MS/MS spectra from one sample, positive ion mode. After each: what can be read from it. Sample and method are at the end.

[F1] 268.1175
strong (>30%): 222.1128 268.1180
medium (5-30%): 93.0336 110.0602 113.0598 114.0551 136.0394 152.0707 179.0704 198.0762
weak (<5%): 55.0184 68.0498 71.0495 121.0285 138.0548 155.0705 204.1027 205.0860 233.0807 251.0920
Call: Likely formula C13H17NO5 ([M+H]+, ion C13H18NO5+). Confidence 0.89. It comes off at 2.3 min.
Peak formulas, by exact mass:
- 68.0498 = C4H6N+
- 93.0336 = C6H5O+
- 110.0602 = C6H8NO+
- 113.0598 = C6H9O2+
- 114.0551 = C5H8NO2+
- 121.0285 = C7H5O2+
- 136.0394 = C7H6NO2+
- 152.0707 = C8H10NO2+
- 155.0705 = C8H11O3+
- 179.0704 = C10H11O3+ (loss of C3H7NO2)
- 198.0762 = C9H12NO4+ (loss of C4H6O)
- 205.0860 = C12H13O3+ (loss of CH5NO2)
- 222.1128 = C12H16NO3+ (loss of CH2O2)
- 268.1180 = C13H18NO5+ precursor
Possible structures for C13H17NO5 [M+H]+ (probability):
- CCCc1cc(O)c(C2CCC(C(=O)O)N2)c(=O)o1 (in silico), p=11%
- not listed, p=89%

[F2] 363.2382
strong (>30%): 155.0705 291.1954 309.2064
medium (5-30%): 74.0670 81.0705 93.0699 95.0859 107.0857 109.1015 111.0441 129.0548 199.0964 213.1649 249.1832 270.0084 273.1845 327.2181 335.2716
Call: Ion formula probably C18H35O7+. Confidence 0.77. It comes off at 3.2 min.
Peak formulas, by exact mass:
- 81.0705 = C6H9+
- 93.0699 = C7H9+
- 95.0859 = C7H11+
- 107.0857 = C8H11+
- 109.1015 = C8H13+
- 111.0441 = C6H7O2+
- 129.0548 = C6H9O3+
- 155.0705 = C8H11O3+
- 199.0964 = C10H15O4+
- 213.1649 = C16H21+
- 273.1845 = C18H25O2+ (loss of H10O5)
- 291.1954 = C18H27O3+ (loss of H8O4)
- 309.2064 = C18H29O4+ (loss of 3 H2O)

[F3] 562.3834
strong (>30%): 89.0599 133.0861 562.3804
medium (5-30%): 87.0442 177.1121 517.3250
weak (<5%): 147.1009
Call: Precursor loses C2H7N to 517.3250. Low-mass fragments fit 89.0599 C4H9O2+, 87.0442 C4H7O2+. No formula scored well. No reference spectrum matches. It comes off at 3.5 min.

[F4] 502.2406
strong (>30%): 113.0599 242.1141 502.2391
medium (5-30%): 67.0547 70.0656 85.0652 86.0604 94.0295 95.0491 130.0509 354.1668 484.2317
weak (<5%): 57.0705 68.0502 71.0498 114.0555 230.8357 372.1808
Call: Low-mass fragments fit 113.0599 C6H9O2+, 95.0491 C6H7O+, 86.0604 C4H8NO+, 85.0652 C5H9O+, 70.0656 C4H8N+, 67.0547 C5H7+. Tentative formulas, best first: C22H36N3O10+ 0.21. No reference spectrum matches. It comes off at 2.7 min.

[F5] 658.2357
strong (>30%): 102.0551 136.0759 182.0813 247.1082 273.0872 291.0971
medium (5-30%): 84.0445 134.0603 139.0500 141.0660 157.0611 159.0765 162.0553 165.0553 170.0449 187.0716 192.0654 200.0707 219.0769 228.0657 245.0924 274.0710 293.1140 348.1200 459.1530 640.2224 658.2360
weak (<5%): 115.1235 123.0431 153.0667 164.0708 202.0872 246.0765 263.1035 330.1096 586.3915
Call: Low-mass fragments fit 170.0449 C7H8NO4+, 159.0765 C6H11N2O3+, 157.0611 C6H9N2O3+, 141.0660 C6H9N2O2+, 139.0500 C6H7N2O2+, 136.0759 C8H10NO+, 102.0551 C4H8NO2+, 84.0445 C4H6NO+. No formula scored well. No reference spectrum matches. It comes off at 2.2 min.

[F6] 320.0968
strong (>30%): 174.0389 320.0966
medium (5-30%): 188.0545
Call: [M+Na]+ of C11H15N5O5; a weak lead is 2-O-Methylguanosine, COC1C(O)C(CO)OC1n1cnc2c(=O)[nH]c(N)nc21 or something close to it. Confidence 0.60. It comes off at 0.5 min.
Peak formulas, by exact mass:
- 174.0389 = C5H5N5NaO+
- 188.0545 = C6H7N5NaO+
- 320.0966 = C11H15N5NaO5+ precursor
Possible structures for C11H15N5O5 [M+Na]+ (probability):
- 2-O-Methylguanosine, COC1C(O)C(CO)OC1n1cnc2c(=O)[nH]c(N)nc21, p=24%
- CC1(O)C(O)C(CO)OC1n1cnc2c(=O)[nH]c(N)nc21, p=11%
- 3'-O-Methylguanosine, COC1C(CO)OC(n2cnc3c(=O)nc(N)[nH]c32)C1O, p=8%
- not listed, p=57%

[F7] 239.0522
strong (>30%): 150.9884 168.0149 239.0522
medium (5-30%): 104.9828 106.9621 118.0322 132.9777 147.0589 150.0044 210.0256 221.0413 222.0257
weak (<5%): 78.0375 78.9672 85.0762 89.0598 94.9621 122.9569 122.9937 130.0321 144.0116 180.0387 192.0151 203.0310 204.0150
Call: Ion formula probably C7H15N2O3S2+. Confidence 0.81. It comes off at 2.5 min.
Peak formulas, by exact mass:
- 78.0375 = C2H8NS+
- 85.0762 = C4H9N2+
- 104.9828 = C3H5S2+
- 106.9621 = C2H3OS2+
- 118.0322 = C4H8NOS+
- 122.9569 = C2H3O2S2+
- 132.9777 = C4H5OS2+
- 147.0589 = C5H11N2OS+ (loss of C2H4O2S)
- 150.0044 = C4H8NOS2+ (loss of C3H7NO2)
- 150.9884 = C4H7O2S2+ (loss of C3H8N2O)
- 168.0149 = C4H10NO2S2+ (loss of C3H5NO)
- 192.0151 = C6H10NO2S2+ (loss of CH5NO)
- 210.0256 = C6H12NO3S2+ (loss of CH3N)
- 221.0413 = C7H13N2O2S2+ (loss of H2O)
- 222.0257 = C7H12NO3S2+ (loss of NH3)
- 239.0522 = C7H15N2O3S2+ precursor

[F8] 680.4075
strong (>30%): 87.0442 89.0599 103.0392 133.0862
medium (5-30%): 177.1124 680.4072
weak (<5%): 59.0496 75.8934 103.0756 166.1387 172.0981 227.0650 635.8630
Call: Tentative formulas, best first: C29H62NO16+ 0.54. If right, neutral C29H58O16, [M+NH4]+. Assuming C29H62NO16+: main product ions: 103.0392 C4H7O3+, 89.0599 C4H9O2+, 87.0442 C4H7O2+. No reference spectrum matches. It comes off at 4.0 min.

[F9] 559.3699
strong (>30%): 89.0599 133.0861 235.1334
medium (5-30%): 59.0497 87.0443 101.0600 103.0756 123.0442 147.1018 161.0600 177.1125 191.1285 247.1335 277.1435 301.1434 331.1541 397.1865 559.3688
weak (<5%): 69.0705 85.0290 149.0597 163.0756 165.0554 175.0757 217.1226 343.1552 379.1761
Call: Likely formula C26H54O12 ([M+H]+, ion C26H55O12+). This scan alone may not settle the call. Confidence 0.74. It comes off at 4.5 min.
Peak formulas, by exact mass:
- 59.0497 = C3H7O+
- 87.0443 = C4H7O2+
- 89.0599 = C4H9O2+
- 101.0600 = C5H9O2+
- 103.0756 = C5H11O2+
- 123.0442 = C7H7O2+
- 147.1018 = C7H15O3+
- 149.0597 = C9H9O2+
- 161.0600 = C10H9O2+
- 165.0554 = C9H9O3+
- 175.0757 = C11H11O2+
- 191.1285 = C9H19O4+
- 235.1334 = C14H19O3+
- 247.1335 = C15H19O3+
- 277.1435 = C16H21O4+
- 301.1434 = C18H21O4+
- 559.3688 = C26H55O12+ precursor

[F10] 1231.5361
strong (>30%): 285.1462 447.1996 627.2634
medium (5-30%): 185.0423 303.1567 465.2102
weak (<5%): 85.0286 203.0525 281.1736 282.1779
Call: Ion formula probably C56H88NaO28+. This ion alone may not settle the call. Confidence 0.89. It comes off at 5.8 min.
Peak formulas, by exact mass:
- 185.0423 = C6H10NaO5+
- 203.0525 = C6H12NaO6+
- 285.1462 = C16H22NaO3+
- 303.1567 = C16H24NaO4+
- 447.1996 = C22H32NaO8+
- 465.2102 = C22H34NaO9+

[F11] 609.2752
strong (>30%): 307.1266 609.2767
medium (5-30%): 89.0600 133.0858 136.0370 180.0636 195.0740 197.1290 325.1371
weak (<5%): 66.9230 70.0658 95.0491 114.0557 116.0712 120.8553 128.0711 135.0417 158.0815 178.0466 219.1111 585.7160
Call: Likely formula C26H42N4O11 ([M+Na]+, ion C26H42N4NaO11+). Confidence 0.76. It comes off at 3.4 min.
Peak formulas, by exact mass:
- 70.0658 = C4H8N+
- 89.0600 = C4H9O2+
- 95.0491 = C6H7O+
- 114.0557 = C5H8NO2+
- 116.0712 = C5H10NO2+
- 128.0711 = C6H10NO2+
- 136.0370 = C5H7NNaO2+
- 158.0815 = C7H12NO3+
- 178.0466 = C4H8N3O5+
- 180.0636 = C7H11NNaO3+
- 195.0740 = C7H12N2NaO3+
- 197.1290 = C10H17N2O2+
- 219.1111 = C10H16N2NaO2+
- 307.1266 = C13H20N2NaO5+
- 325.1371 = C13H22N2NaO6+
- 609.2767 = C26H42N4NaO11+ precursor
Possible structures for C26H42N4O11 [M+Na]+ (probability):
- CC(=O)NC(CCCN(O)C(=O)C=C(C)CCOC(=O)C(CCCN(O)C(=O)C=C(C)CCO)NC(C)=O)C(=O)O (in silico), p=22%
- not listed, p=78%

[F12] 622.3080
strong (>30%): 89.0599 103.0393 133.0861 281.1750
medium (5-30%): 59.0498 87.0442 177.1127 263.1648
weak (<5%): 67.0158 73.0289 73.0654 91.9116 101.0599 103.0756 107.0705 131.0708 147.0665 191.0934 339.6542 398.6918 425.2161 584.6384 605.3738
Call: Ion formula probably C28H48NO14+. Confidence 0.51. It comes off at 5.9 min.
Peak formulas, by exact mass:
- 59.0498 = C3H7O+
- 73.0289 = C3H5O2+
- 87.0442 = C4H7O2+
- 89.0599 = C4H9O2+
- 103.0393 = C4H7O3+
- 103.0756 = C5H11O2+
- 263.1648 = C16H23O3+
- 281.1750 = C16H25O4+

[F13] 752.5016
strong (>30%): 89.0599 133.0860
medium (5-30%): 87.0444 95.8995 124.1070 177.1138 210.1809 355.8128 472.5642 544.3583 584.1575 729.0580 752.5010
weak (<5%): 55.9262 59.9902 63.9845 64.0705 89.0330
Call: Low-mass fragments fit 89.0599 C4H9O2+, 87.0444 C4H7O2+. No formula scored well. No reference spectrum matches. It comes off at 4.3 min.

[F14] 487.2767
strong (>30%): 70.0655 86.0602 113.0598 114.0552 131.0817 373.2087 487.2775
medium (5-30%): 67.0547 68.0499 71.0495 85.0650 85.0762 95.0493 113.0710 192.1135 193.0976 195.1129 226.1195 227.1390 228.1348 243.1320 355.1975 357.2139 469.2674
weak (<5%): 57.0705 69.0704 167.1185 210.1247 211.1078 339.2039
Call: Likely formula C22H38N4O8 ([M+H]+, ion C22H39N4O8+). Confidence 0.85. It comes off at 2.4 min.
Peak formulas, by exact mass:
- 57.0705 = C4H9+
- 67.0547 = C5H7+
- 68.0499 = C4H6N+
- 70.0655 = C4H8N+
- 71.0495 = C4H7O+
- 85.0650 = C5H9O+
- 85.0762 = C4H9N2+
- 86.0602 = C4H8NO+
- 95.0493 = C6H7O+
- 113.0598 = C6H9O2+
- 113.0710 = C5H9N2O+
- 114.0552 = C5H8NO2+
- 131.0817 = C5H11N2O2+
- 192.1135 = C10H14N3O+
- 193.0976 = C10H13N2O2+
- 195.1129 = C10H15N2O2+
- 210.1247 = C10H16N3O2+
- 226.1195 = C10H16N3O3+
- 227.1390 = C11H19N2O3+
- 228.1348 = C10H18N3O3+
- 355.1975 = C16H27N4O5+
- 357.2139 = C16H29N4O5+
- 373.2087 = C16H29N4O6+
- 469.2674 = C22H37N4O7+ (loss of H2O)
- 487.2775 = C22H39N4O8+ precursor

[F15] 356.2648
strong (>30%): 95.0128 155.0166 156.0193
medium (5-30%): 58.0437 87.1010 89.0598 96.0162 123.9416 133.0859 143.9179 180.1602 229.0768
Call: Ion formula C16H38NO7+; adduct and structure open. This ion alone may not settle the call. It comes off at 3.7 min.

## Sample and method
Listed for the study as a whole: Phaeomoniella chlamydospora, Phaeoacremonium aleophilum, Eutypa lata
Instrument: Q Exactive
Material: fungal culture extract
Data set: Fungal Siderophores
